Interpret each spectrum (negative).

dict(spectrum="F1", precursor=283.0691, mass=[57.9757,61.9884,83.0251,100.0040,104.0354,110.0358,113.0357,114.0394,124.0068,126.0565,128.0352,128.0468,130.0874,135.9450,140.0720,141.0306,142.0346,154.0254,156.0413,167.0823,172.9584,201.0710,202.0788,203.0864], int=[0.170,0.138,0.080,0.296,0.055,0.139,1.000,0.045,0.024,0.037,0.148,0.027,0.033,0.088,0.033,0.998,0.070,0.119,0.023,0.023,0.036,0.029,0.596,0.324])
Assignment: Possibly a dimer of the ion at 141.0306. Low-mass fragments fit 141.0306 C5H5N2O3-, 128.0352 C5H6NO3-, 113.0357 C4H5N2O2-, 110.0358 C4H4N3O-, 104.0354 C3H6NO3-, 100.0040 C3H2NO3-, 83.0251 C3H3N2O-. The spectrum may be mixed. It comes off at 4.3 min. CE 30.

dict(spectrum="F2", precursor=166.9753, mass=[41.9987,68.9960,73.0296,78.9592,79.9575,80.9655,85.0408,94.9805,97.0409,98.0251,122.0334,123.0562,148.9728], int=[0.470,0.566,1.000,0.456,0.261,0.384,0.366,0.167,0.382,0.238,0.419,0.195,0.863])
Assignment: Unassigned. The spectrum may be mixed. It comes off at 4.3 min. CE 30.

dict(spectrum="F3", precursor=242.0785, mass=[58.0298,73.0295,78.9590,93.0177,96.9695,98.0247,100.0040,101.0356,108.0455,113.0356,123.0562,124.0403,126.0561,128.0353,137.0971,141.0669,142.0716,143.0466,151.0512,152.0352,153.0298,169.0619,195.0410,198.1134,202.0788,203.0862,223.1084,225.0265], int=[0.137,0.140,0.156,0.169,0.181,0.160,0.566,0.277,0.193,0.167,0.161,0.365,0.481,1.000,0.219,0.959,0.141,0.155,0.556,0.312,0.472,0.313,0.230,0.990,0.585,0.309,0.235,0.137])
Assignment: Best ion formula, uncertain: C9H12N3O5-. (p = 0.78) The spectrum may be mixed. It comes off at 4.3 min. CE 30.
Peak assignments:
195.0410: C8H7N2O4- (CH5NO lost)
169.0619: C7H9N2O3- (C2H3NO2 lost)
153.0298: C6H5N2O3- (C3H7NO2 lost)
152.0352: C7H6NO3- (C2H6N2O2 lost)
151.0512: C7H7N2O2- (C2H5NO3 lost)
143.0466: C5H7N2O3- (C4H5NO2 lost)
141.0669: C6H9N2O2-
128.0353: C5H6NO3-
126.0561: C6H8NO2-
124.0403: C6H6NO2-
123.0562: C6H7N2O-
113.0356: C4H5N2O2-
108.0455: C6H6NO-
101.0356: C3H5N2O2-
100.0040: C3H2NO3-
98.0247: C4H4NO2-
73.0295: C3H5O2-
58.0298: C2H4NO-

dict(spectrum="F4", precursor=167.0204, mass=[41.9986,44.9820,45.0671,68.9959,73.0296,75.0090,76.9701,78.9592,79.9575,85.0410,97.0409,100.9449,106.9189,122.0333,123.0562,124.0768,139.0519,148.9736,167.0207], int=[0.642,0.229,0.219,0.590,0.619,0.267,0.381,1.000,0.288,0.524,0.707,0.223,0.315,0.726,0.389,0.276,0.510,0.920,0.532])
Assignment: Reads as inorganic or metal-containing ion. A better scan would help confirm this. (p = 0.78) The spectrum may be mixed. It comes off at 4.3 min. CE 30.

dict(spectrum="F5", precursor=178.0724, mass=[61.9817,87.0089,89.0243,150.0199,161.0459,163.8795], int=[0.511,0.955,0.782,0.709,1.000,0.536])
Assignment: Best ion formula, uncertain: C6H12NO5-. (p = 0.84) The spectrum may be mixed. It comes off at 4.3 min. CE 30.
Structure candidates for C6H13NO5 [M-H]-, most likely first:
Nojirimycin, OCC1NC(O)C(O)C(O)C1O: 7%
NC(CO)C(O)C(=O)C(O)CO (in silico): 5%
other: 88%
Peak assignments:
161.0459: C6H9O5- (NH3 lost)
89.0243: C3H5O3- (C3H7NO2 lost)
87.0089: C3H3O3- (C3H9NO2 lost)

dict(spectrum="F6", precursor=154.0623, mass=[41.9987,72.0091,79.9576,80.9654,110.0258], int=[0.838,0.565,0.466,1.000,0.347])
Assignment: The ion is C6H8N3O2-. The spectrum may be mixed. It comes off at 4.3 min. CE 30.

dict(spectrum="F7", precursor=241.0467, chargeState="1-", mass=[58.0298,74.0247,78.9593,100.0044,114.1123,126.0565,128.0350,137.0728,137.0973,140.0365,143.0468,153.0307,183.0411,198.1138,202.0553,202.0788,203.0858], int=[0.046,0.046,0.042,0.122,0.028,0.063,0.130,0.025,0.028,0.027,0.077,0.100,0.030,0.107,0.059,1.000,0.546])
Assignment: The ion is C9H9N2O6-. A better scan would help confirm this. Some main peaks are unassigned, so the spectrum may be mixed. It comes off at 4.3 min. CE 30.

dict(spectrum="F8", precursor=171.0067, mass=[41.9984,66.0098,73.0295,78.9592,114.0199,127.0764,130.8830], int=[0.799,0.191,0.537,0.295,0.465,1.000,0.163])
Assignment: Precursor loses H3PO4 to 73.0295. Low-mass fragments fit 73.0295 C3H5O2-. The spectrum may be mixed. It comes off at 4.3 min. CE 30.

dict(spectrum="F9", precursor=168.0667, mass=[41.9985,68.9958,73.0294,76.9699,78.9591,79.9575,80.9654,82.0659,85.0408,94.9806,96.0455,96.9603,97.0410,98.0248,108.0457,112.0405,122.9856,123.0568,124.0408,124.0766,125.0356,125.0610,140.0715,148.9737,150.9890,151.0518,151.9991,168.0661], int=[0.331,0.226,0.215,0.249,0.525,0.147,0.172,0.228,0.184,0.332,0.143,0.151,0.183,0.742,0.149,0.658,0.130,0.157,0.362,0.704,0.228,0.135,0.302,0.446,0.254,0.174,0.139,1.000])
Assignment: Best ion formula, uncertain: C8H10NO3-. (p = 0.67). It comes off at 4.4 min. CE 30.
Peak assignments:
168.0661: precursor
140.0715: C7H10NO2- (CO lost)
125.0610: C7H9O2- (HNCO lost)
124.0766: C7H10NO- (CO2 lost)
124.0408: C6H6NO2- (C2H4O lost)
112.0405: C5H6NO2- (C3H4O lost)
108.0457: C6H6NO- (C2H4O2 lost)
98.0248: C4H4NO2- (C4H6O lost)
96.0455: C5H6NO- (C3H4O2 lost)
82.0659: C5H8N- (C3H2O3 lost)
73.0294: C3H5O2- (C5H5NO lost)
41.9985: CNO-

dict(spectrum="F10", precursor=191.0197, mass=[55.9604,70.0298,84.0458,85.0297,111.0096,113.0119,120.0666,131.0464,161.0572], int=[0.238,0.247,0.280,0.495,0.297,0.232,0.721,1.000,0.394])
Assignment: Best ion formula, uncertain: C6H7O7-. Some main peaks are unassigned, so the spectrum may be mixed. The spectrum may be mixed. It comes off at 4.4 min. CE 30.

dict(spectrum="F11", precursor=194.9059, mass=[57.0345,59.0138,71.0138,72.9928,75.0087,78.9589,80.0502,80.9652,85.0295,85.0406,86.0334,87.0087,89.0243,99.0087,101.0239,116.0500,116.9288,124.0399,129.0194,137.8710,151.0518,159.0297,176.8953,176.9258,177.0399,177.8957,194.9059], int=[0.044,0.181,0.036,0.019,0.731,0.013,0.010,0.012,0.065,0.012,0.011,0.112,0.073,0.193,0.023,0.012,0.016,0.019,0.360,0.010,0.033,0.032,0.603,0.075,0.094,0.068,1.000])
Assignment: Precursor loses H2O to 176.8953. The spectrum may be mixed. It comes off at 4.4 min. CE 30.

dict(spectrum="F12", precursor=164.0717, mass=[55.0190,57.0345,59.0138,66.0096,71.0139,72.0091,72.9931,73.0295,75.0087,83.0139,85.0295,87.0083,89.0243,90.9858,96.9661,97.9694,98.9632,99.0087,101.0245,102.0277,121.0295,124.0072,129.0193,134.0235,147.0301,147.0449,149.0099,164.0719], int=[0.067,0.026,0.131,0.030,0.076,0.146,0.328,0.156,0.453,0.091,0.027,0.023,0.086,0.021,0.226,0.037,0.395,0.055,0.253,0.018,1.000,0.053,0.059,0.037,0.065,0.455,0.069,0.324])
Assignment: [M-H]- of C9H11NO2; a weak lead is Phenylalanine, NC(Cc1ccccc1)C(=O)O or something close to it. (p = 0.59). It comes off at 4.4 min. CE 30.
Structure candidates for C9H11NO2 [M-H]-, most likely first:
Phenylalanine, NC(Cc1ccccc1)C(=O)O: 46%
other: 54%
Peak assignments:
164.0719: precursor
147.0449: C9H7O2- (NH3 lost)
121.0295: C7H5O2- (C2H5N lost)
83.0139: C4H3O2- (C5H7N lost)
73.0295: C3H5O2- (C6H5N lost)
72.0091: C2H2NO2- (C7H8 lost)
71.0139: C3H3O2- (C6H7N lost)
59.0138: C2H3O2-
55.0190: C3H3O-

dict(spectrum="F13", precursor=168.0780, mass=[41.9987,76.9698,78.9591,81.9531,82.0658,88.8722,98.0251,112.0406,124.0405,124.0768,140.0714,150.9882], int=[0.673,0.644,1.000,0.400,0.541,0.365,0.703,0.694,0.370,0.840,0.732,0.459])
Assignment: The ion is C7H10N3O2-. A better scan would help confirm this. The spectrum may be mixed. It comes off at 4.4 min. CE 30.

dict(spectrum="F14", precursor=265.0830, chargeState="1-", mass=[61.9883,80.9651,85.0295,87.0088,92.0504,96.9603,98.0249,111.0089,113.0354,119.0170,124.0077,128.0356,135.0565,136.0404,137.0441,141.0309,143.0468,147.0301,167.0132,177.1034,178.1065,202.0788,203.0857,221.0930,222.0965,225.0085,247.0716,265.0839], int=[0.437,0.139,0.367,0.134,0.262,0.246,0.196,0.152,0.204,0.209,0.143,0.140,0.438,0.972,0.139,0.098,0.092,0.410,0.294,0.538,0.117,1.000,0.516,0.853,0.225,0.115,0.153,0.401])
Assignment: Precursor loses H2O to 247.0716, CO2 to 221.0930, C5H7NO3 to 136.0404. Low-mass fragments fit 147.0301 C5H7O5-, 141.0309 C5H5N2O3-, 128.0356 C5H6NO3-, 113.0354 C4H5N2O2-, 111.0089 C5H3O3-, 98.0249 C4H4NO2-, 92.0504 C6H6N-, 87.0088 C3H3O3-, 85.0295 C4H5O2-. It comes off at 4.4 min. CE 30.

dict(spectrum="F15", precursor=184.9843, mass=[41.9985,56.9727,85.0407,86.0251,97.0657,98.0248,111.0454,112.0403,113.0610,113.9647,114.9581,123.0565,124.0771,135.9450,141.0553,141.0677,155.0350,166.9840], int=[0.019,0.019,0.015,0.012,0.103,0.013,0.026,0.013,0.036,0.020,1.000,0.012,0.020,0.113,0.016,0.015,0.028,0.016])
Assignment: Reads as inorganic or metal-containing ion. A better scan would help confirm this. (p = 0.78). It comes off at 4.4 min. CE 30.

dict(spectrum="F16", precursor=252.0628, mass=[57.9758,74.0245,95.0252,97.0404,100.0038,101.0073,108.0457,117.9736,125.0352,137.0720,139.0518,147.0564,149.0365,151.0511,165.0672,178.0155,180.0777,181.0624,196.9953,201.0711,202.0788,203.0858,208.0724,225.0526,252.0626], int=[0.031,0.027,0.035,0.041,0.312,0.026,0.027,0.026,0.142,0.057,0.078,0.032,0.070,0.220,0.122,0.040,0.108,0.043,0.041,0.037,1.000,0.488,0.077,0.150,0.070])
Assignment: Precursor loses HCN to 225.0526. Low-mass fragments fit 137.0720 C7H9N2O-, 125.0352 C5H5N2O2-, 100.0038 C3H2NO3-. It comes off at 4.4 min. CE 30.

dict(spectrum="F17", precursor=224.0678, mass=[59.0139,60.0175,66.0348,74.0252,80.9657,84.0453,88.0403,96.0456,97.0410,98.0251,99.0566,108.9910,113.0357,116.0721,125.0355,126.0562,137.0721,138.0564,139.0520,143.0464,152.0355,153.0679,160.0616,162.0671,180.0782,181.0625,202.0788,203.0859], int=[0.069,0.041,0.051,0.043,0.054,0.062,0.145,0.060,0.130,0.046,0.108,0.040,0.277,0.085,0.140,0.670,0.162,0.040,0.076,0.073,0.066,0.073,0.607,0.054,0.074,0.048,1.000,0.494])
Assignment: Best ion formula, uncertain: C9H10N3O4-. It comes off at 4.4 min. CE 30.

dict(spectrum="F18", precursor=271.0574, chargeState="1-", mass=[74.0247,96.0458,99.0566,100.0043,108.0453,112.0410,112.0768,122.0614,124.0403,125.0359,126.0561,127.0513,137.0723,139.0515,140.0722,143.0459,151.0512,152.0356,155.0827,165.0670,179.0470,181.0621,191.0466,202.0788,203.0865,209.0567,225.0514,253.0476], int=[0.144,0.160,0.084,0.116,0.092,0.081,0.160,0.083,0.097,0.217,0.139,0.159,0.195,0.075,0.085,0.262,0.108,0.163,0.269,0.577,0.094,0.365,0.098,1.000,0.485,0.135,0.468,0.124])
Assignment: The ion is C10H11N2O7-. Class: Carboxylic acids and derivatives. (p = 0.94). It comes off at 4.4 min. CE 30.
Peak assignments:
225.0514: C9H9N2O5- (CH2O2 lost)
209.0567: C9H9N2O4- (CH2O3 lost)
191.0466: C9H7N2O3- (CH4O4 lost)
181.0621: C8H9N2O3- (C2H2O4 lost)
179.0470: C8H7N2O3- (C2H4O4 lost)
165.0670: C8H9N2O2-
155.0827: C7H11N2O2-
152.0356: C7H6NO3-
151.0512: C7H7N2O2-
143.0459: C5H7N2O3-
140.0722: C7H10NO2-
139.0515: C6H7N2O2-
137.0723: C7H9N2O-
127.0513: C5H7N2O2-
126.0561: C6H8NO2-
125.0359: C5H5N2O2-
124.0403: C6H6NO2-
122.0614: C7H8NO-
112.0410: C5H6NO2-
108.0453: C6H6NO-
100.0043: C3H2NO3-
99.0566: C4H7N2O-
96.0458: C5H6NO-
74.0247: C2H4NO2-

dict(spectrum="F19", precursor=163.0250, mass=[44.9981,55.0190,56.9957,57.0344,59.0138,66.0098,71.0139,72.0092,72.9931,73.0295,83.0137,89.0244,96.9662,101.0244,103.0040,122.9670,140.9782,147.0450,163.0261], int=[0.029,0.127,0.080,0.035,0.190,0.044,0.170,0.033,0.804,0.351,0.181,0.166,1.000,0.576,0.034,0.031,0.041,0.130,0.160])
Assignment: Ion C5H7O6-, likely [M-H]- of C5H8O6; structure open. (p = 0.86) The spectrum may be mixed. It comes off at 4.4 min. CE 30.
Peak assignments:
163.0261: precursor
101.0244: C4H5O3- (CH2O3 lost)
89.0244: C3H5O3- (C2H2O3 lost)
83.0137: C4H3O2- (CH4O4 lost)
73.0295: C3H5O2- (C2H2O4 lost)
72.9931: C2HO3- (C3H6O3 lost)
71.0139: C3H3O2- (C2H4O4 lost)
59.0138: C2H3O2-
55.0190: C3H3O-

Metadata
Mass spectrometer: Thermo Orbitrap Exploris 120
Run type: pooled QC
Run details: chromatography: HILIC; ACQUITY UPLC BEH Amide (150 x 2.1 mm, 1.7 μm); material: Tumor cells
Dataset: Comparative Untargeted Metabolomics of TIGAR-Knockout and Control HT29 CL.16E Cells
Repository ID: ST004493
